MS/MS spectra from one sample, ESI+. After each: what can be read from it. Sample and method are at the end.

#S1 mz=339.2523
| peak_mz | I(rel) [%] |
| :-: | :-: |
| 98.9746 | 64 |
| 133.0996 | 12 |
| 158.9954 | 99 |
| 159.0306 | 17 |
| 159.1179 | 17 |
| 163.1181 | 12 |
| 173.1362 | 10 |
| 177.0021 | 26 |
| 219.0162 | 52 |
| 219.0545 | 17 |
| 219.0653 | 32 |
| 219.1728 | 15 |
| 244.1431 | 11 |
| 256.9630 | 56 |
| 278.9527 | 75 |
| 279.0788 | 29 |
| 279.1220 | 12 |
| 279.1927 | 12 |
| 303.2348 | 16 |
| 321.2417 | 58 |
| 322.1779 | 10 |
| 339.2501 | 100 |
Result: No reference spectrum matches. Formula: undetermined. Neutral losses: H2O to 321.2417. Elutes at 33 s.

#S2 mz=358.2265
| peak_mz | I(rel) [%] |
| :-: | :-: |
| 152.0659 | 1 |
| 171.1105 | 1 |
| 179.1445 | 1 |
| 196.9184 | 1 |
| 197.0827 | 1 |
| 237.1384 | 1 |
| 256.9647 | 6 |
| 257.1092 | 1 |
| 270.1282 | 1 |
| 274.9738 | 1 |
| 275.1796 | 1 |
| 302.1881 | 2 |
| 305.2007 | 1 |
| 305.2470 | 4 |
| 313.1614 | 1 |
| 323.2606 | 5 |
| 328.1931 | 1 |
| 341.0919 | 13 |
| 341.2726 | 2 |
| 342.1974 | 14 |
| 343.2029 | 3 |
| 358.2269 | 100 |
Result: Ion formula probably C24H28N3+. Elutes at 36 s.

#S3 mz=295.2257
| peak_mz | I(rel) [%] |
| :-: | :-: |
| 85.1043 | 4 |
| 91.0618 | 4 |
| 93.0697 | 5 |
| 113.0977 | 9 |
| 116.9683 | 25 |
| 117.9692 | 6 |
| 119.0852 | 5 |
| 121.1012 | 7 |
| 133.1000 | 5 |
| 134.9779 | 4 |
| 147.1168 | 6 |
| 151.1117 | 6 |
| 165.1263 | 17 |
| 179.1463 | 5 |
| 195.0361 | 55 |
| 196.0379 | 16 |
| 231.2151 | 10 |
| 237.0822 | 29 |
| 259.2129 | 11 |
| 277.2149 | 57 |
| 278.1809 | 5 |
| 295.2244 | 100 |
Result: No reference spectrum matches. Formula: undetermined. Fragments with one fitting formula: 147.1168 C11H15+, 121.1012 C9H13+, 119.0852 C9H11+, 93.0697 C7H9+. Elutes at 44 s.

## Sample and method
Organism: Homo sapiens
Material: cultured liver cells
Method: positive mode QTOF
Strain: HepG2
Title: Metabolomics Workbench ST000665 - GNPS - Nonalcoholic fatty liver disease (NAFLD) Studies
